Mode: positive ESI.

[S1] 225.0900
(100.1119 11) | (105.0332 45) <C7H5O+ (C8H8O lost)> | (133.0284 12) | (165.0699 254) <C13H9+ (C2H4O2 lost)> | (197.0961 1000) <C14H13O+ (CO lost)> | (225.0910 947) <precursor>
Call: Tentatively methyl 2-hydroxy-2,2-diphenylacetate, COC(=O)C(O)(c1ccccc1)c1ccccc1 (C15H14O3, [M+H-H2O]+). (p = 0.69). RT = 4.2 min.
Structure candidates for C15H14O3 [M+H-H2O]+, most likely first: methyl 2-hydroxy-2,2-diphenylacetate, COC(=O)C(O)(c1ccccc1)c1ccccc1 (69%); not listed (31%)

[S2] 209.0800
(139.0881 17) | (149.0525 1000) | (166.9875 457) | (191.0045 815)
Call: Ion formula C11H13O4+; adduct and structure open. A better scan would help confirm this. Much of the strong signal is not assigned to this ion. RT = 5.5 min

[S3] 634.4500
(121.0645 153) <C8H9O+> | (133.0857 1000) <C6H13O3+> | (147.0802 108) <C10H11O+> | (165.0907 256) <C10H13O2+> | (177.1118 309) <C8H17O4+> | (209.1170 135) <C12H17O3+> | (247.2052 386) <C17H27O+> | (291.2315 817) <C19H31O2+> | (335.2574 95) <C21H35O3+> | (617.4243 94) <C33H61O10+ (NH3 lost)>
Call: Tentatively Nonoxynol-9, CCCCCCCCCc1ccc(OCCOCCOCCOCCOCCOCCOCCOCCOCCO)cc1 (C33H60O10, [M+NH4]+). Class: Phenol ethers. (p = 0.52). RT = 6.5 min.
Structure candidates for C33H60O10 [M+NH4]+, most likely first: Nonoxynol-9, CCCCCCCCCc1ccc(OCCOCCOCCOCCOCCOCCOCCOCCOCCO)cc1 (52%); CCC(C)CCC(CC)c1ccc(OCCOCCOCCOCCOCCOCCOCCOCCOCCO)cc1 (7%); CCC(C)CC(C)(CC)c1ccc(OCCOCCOCCOCCOCCOCCOCCOCCOCCO)cc1 (6%); CCCCCCC(C)(C)c1ccc(OCCOCCOCCOCCOCCOCCOCCOCCOCCO)cc1 (5%); not listed (30%)

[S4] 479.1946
(117.0098 518) | (127.0153 461) <C2H8O4P+> | (147.0205 411) <C5H8O3P+> | (179.0467 279) <C6H12O4P+> | (209.0572 227) <C7H14O5P+> | (227.0679 122) | (243.0180 260) <C6H13O6P2+> | (273.0286 1000) <C7H15O7P2+> | (353.1875 188) <C19H30O4P+ (C2H7O4P lost)> | (479.1951 181) <precursor>
Call: Ion C21H37O8P2+, likely [M+H]+ of C21H36O8P2; structure open. (p = 0.81). RT = 6.4 min.
Structure candidates for C21H36O8P2 [M+H]+, most likely first: COP(=O)(OC)OCC1(CO)COP(Oc2ccc(C(C)(C)C)cc2C(C)(C)C)OC1 (in silico) (13%); not listed (87%)

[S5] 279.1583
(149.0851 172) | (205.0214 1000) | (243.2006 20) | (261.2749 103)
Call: Ion formula C16H23O4+; adduct and structure open. A better scan would help confirm this. Much of the strong signal is not assigned to this ion. RT = 4.5 min

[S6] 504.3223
(319.1088 68) <C17H20O4P+ (C12H27N lost)> | (375.1714 1000) <C21H28O4P+ (C8H19N lost)> | (431.2336 676) <C25H36O4P+ (C4H11N lost)> | (487.2965 191) <C29H44O4P+ (NH3 lost)>
Call: Best ion formula, uncertain: C29H47NO4P+. (p = 0.59). RT = 5.8 min.
Structure candidates for C29H43O4P [M+NH4]+, most likely first: CC(C)(C)c1cc2c(c(C(C)(C)C)c1)OP(=O)(O)Oc1c(cc(C(C)(C)C)cc1C(C)(C)C)C2 (47%); not listed (53%)

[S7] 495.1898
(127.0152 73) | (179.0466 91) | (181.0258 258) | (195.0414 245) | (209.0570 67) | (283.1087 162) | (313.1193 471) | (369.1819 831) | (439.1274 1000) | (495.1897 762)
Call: Neutral losses: C4H8 to 439.1274. Ranked ion formulas (unconfirmed): C21H37O9P2+ 0.57. If right, neutral C21H36O9P2, [M+H]+. If C21H37O9P2+: peaks explained: 439.1274 C17H29O9P2+, 369.1819 C19H30O5P+, 313.1193 C15H22O5P+, 283.1087 C14H20O4P+, 209.0570 C7H14O5P+, 195.0414 C6H12O5P+, 181.0258 C5H10O5P+, 179.0466 C6H12O4P+, 127.0152 C2H8O4P+. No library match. RT = 4.1 min

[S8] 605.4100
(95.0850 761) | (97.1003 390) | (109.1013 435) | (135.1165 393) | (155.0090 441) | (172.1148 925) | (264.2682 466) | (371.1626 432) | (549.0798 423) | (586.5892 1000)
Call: Fragments with one fitting formula: 135.1165 C10H15+, 109.1013 C8H13+, 97.1003 C7H13+, 95.0850 C7H11+. No confident formula. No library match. RT = 5.5 min

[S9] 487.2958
(263.0457 10) | (319.1086 179) <C17H20O4P+ (C12H24 lost)> | (375.1715 1000) <C21H28O4P+ (C8H16 lost)> | (431.2341 132) <C25H36O4P+ (C4H8 lost)>
Call: Tentatively CC(C)(C)c1cc2c(c(C(C)(C)C)c1)OP(=O)(O)Oc1c(cc(C(C)(C)C)cc1C(C)(C)C)C2 (C29H43O4P, [M+H]+). Class: Organic phosphoric acids and derivatives. (p = 0.54). RT = 6.2 min.
Structure candidates for C29H43O4P [M+H]+, most likely first: CC(C)(C)c1cc2c(c(C(C)(C)C)c1)OP(=O)(O)Oc1c(cc(C(C)(C)C)cc1C(C)(C)C)C2 (54%); CC(C)(C)c1ccc2c(C(C)(C)C)c1Cc1c(C(C)(C)C)ccc(c1C(C)(C)C)OP(=O)(O)O2 (4%); COP1(=O)Oc2c(cc(C(C)(C)C)cc2C(C)(C)C)-c2cc(C(C)(C)C)cc(C(C)(C)C)c2O1 (4%); CC(C)(C)c1cc2c(c(C(C)(C)C)c1)Cc1c(cc(C(C)(C)C)cc1C(C)(C)C)OP(=O)(O)O2 (4%); not listed (34%)

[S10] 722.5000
(121.0645 116) <C8H9O+> | (131.0701 101) <C6H11O3+> | (133.0856 1000) <C6H13O3+> | (147.0802 95) <C10H11O+> | (165.0907 177) <C10H13O2+> | (177.1118 317) <C8H17O4+> | (209.1169 86) <C12H17O3+> | (247.2052 445) <C17H27O+> | (273.2209 86) <C19H29O+> | (291.2314 807) <C19H31O2+>
Call: Tentatively CCCCCCCCCc1ccc(OCCOCCOCCOCCOCCOCCOCCOCCOCCOCCOCCO)cc1 or a related isomer (C37H68O12, [M+NH4]+). Class: Phenol ethers. (p = 0.53). RT = 6.3 min.
Structure candidates for C37H68O12 [M+NH4]+, most likely first: CCCCCCCCCc1ccc(OCCOCCOCCOCCOCCOCCOCCOCCOCCOCCOCCO)cc1 (39%); CCCCCCC(C)(C)c1ccc(OCCOCCOCCOCCOCCOCCOCCOCCOCCOCCOCCO)cc1 (5%); CCC(C)CCC(CC)c1ccc(OCCOCCOCCOCCOCCOCCOCCOCCOCCOCCOCCO)cc1 (5%); CCCCCC(C)(CC)c1ccc(OCCOCCOCCOCCOCCOCCOCCOCCOCCOCCOCCO)cc1 (4%); not listed (47%)

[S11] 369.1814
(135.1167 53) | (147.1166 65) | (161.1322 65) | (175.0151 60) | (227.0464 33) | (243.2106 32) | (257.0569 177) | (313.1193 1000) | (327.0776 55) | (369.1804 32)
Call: Best ion formula, uncertain: C21H25N2O4+. A better scan would help confirm this. RT = 4.8 min

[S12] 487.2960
(263.0462 12) | (319.1087 181) <C17H20O4P+ (C12H24 lost)> | (375.1714 1000) <C21H28O4P+ (C8H16 lost)> | (431.2336 143) <C25H36O4P+ (C4H8 lost)>
Call: Tentatively CC(C)(C)c1cc2c(c(C(C)(C)C)c1)OP(=O)(O)Oc1c(cc(C(C)(C)C)cc1C(C)(C)C)C2 (C29H43O4P, [M+H]+). Class: Organic phosphoric acids and derivatives. (p = 0.54). RT = 5.8 min.
Structure candidates for C29H43O4P [M+H]+, most likely first: CC(C)(C)c1cc2c(c(C(C)(C)C)c1)OP(=O)(O)Oc1c(cc(C(C)(C)C)cc1C(C)(C)C)C2 (54%); CC(C)(C)c1ccc2c(C(C)(C)C)c1Cc1c(C(C)(C)C)ccc(c1C(C)(C)C)OP(=O)(O)O2 (4%); COP1(=O)Oc2c(cc(C(C)(C)C)cc2C(C)(C)C)-c2cc(C(C)(C)C)cc(C(C)(C)C)c2O1 (4%); CC(C)(C)c1cc2c(c(C(C)(C)C)c1)Cc1c(cc(C(C)(C)C)cc1C(C)(C)C)OP(=O)(O)O2 (4%); not listed (34%)

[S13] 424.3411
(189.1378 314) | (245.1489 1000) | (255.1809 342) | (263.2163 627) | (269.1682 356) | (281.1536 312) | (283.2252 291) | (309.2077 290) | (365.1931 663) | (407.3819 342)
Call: Best ion formula, uncertain: C25H46NO4+. RT = 6.6 min

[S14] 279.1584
(95.0853 19) | (121.9817 17) | (149.0230 1000) <C8H5O3+ (C8H18O lost)> | (165.9777 31) | (178.7821 17) | (242.8616 18) | (261.2214 24)
Call: Tentatively Dibutyl phthalate, CCCCOC(=O)c1ccccc1C(=O)OCCCC or a related isomer (C16H22O4, [M+H]+). Class: Benzene and substituted derivatives. (p = 0.52). RT = 3.7 min.
Structure candidates for C16H22O4 [M+H]+, most likely first: Dibutyl phthalate, CCCCOC(=O)c1ccccc1C(=O)OCCCC (52%); Diisobutyl phthalate, CC(C)COC(=O)c1ccccc1C(=O)OCC(C)C (7%); MEHP, CCCCC(CC)COC(=O)c1ccccc1C(=O)O (5%); not listed (36%)

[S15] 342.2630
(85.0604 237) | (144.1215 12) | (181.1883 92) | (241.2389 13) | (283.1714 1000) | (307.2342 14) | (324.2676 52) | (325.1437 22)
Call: Best ion formula, uncertain: C19H36NO4+. A better scan would help confirm this. Much of the strong signal is not assigned to this ion. RT = 4.0 min

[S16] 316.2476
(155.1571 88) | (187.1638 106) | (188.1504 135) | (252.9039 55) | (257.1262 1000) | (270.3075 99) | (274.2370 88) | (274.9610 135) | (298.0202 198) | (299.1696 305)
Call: Ion formula C17H34NO4+; adduct and structure open. A better scan would help confirm this. Much of the strong signal is not assigned to this ion. RT = 3.6 min

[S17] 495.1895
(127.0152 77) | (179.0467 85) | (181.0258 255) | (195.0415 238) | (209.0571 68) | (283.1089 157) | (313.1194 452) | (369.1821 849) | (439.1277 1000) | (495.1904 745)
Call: Neutral losses: C4H8 to 439.1277. Ranked ion formulas (unconfirmed): C21H37O9P2+ 0.65. If right, neutral C21H36O9P2, [M+H]+. If C21H37O9P2+: assigned ions: 439.1277 C17H29O9P2+, 369.1821 C19H30O5P+, 313.1194 C15H22O5P+, 283.1089 C14H20O4P+, 209.0571 C7H14O5P+, 195.0415 C6H12O5P+, 181.0258 C5H10O5P+, 179.0467 C6H12O4P+, 127.0152 C2H8O4P+. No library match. RT = 4.5 min

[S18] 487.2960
(319.1084 184) <C17H20O4P+ (C12H24 lost)> | (375.1711 1000) <C21H28O4P+ (C8H16 lost)> | (431.2333 146) <C25H36O4P+ (C4H8 lost)>
Call: Tentatively CC(C)(C)c1cc2c(c(C(C)(C)C)c1)OP(=O)(O)Oc1c(cc(C(C)(C)C)cc1C(C)(C)C)C2 (C29H43O4P, [M+H]+). Class: Organic phosphoric acids and derivatives. (p = 0.53). RT = 5.5 min.
Structure candidates for C29H43O4P [M+H]+, most likely first: CC(C)(C)c1cc2c(c(C(C)(C)C)c1)OP(=O)(O)Oc1c(cc(C(C)(C)C)cc1C(C)(C)C)C2 (53%); CC(C)(C)c1ccc2c(C(C)(C)C)c1Cc1c(C(C)(C)C)ccc(c1C(C)(C)C)OP(=O)(O)O2 (4%); COP1(=O)Oc2c(cc(C(C)(C)C)cc2C(C)(C)C)-c2cc(C(C)(C)C)cc(C(C)(C)C)c2O1 (4%); CC(C)(C)c1cc2c(c(C(C)(C)C)c1)Cc1c(cc(C(C)(C)C)cc1C(C)(C)C)OP(=O)(O)O2 (4%); not listed (35%)

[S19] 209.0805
(100.1117 223) | (120.9819 150) | (138.9927 167) | (139.1231 185) | (148.9883 99) | (149.0232 1000) <C8H5O3+ (C3H8O lost)> | (149.0595 170) <C9H9O2+ (C2H4O2 lost)> | (182.1900 217) | (191.1432 96) | (192.0954 103)
Call: Best ion formula, uncertain: C11H13O4+. (p = 0.53). RT = 3.3 min

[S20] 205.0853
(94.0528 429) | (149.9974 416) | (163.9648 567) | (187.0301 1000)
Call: Best ion formula, uncertain: C12H13O3+. A better scan would help confirm this. RT = 6.7 min

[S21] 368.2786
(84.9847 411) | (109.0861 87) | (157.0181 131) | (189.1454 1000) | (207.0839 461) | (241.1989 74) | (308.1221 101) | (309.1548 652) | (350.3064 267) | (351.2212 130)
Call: Best ion formula, uncertain: C21H38NO4+. Much of the strong signal is not assigned to this ion. RT = 4.1 min

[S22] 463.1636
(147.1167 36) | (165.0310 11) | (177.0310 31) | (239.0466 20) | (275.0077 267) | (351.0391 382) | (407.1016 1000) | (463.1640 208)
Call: Neutral losses: C4H8 to 407.1016. Ranked ion formulas (unconfirmed): C21H27N4O6S+ 0.16. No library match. RT = 4.4 min

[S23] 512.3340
(104.1066 278) <C5H14NO+> | (184.0730 1000) <C5H15NO4P+> | (258.1100 22) | (311.2576 15) | (494.3236 86) <C24H49NO7P+ (H2O lost)> | (512.3337 285) <precursor>
Call: Tentatively the lipid LPC 16:0;O (C24H50NO8P, [M+H]+). (p = 0.99). RT = 3.5 min

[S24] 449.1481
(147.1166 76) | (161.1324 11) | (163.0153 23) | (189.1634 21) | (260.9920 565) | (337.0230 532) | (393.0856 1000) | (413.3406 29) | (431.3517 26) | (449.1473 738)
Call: Neutral losses: C4H8 to 393.0856. Fragments with one fitting formula: 147.1166 C11H15+. Ranked ion formulas (unconfirmed): C19H31O8P2+ 0.16. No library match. RT = 5.0 min

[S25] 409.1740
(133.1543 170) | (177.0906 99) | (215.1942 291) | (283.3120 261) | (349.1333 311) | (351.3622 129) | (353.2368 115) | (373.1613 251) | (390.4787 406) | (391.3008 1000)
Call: Best ion formula, uncertain: C23H25N2O5+. A better scan would help confirm this. RT = 4.6 min

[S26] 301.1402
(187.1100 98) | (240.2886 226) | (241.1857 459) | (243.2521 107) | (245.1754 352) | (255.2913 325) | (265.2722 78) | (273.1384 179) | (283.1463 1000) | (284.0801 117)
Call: Ion formula C16H22NaO4+; adduct and structure open. This ion alone may not settle the call. RT = 4.2 min

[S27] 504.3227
(217.0984 71) <C10H18O3P+> | (218.1018 17) | (264.2675 21) | (265.2721 26) | (319.1071 60) <C17H20O4P+ (C12H27N lost)> | (375.1712 1000) <C21H28O4P+ (C8H19N lost)> | (431.2334 672) <C25H36O4P+ (C4H11N lost)> | (447.1694 32) | (448.1718 46) | (487.2961 214) <C29H44O4P+ (NH3 lost)>
Call: Best ion formula, uncertain: C29H47NO4P+. (p = 0.59). RT = 5.3 min.
Structure candidates for C29H43O4P [M+NH4]+, most likely first: CC(C)(C)c1cc2c(c(C(C)(C)C)c1)OP(=O)(O)Oc1c(cc(C(C)(C)C)cc1C(C)(C)C)C2 (47%); not listed (53%)

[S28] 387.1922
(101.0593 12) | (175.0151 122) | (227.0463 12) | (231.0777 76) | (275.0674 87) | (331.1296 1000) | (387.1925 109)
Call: Neutral losses: C4H8 to 331.1296. Ranked ion formulas (unconfirmed): C19H32O6P+ 0.43. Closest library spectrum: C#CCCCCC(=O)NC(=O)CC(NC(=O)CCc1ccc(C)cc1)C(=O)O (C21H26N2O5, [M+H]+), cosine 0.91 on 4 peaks; too weak to name it. RT = 4.4 min

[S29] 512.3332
(184.0180 191) | (257.9568 13) | (327.1567 41) <C13H28O7P+ (C11H23NO lost)> | (494.3248 1000) <C24H49NO7P+ (H2O lost)> | (495.3306 130)
Call: Tentatively the lipid LPC 16:0;O (C24H50NO8P, [M+H]+). A better scan would help confirm this. (p = 0.92). RT = 6.6 min

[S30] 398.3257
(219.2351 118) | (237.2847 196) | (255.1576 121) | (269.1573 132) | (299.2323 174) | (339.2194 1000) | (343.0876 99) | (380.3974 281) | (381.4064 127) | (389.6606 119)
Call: Ion formula C23H44NO4+; adduct and structure open. A better scan would help confirm this. Much of the strong signal is not assigned to this ion. RT = 6.4 min

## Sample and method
Acquired on: LTQ Velos ETD
Study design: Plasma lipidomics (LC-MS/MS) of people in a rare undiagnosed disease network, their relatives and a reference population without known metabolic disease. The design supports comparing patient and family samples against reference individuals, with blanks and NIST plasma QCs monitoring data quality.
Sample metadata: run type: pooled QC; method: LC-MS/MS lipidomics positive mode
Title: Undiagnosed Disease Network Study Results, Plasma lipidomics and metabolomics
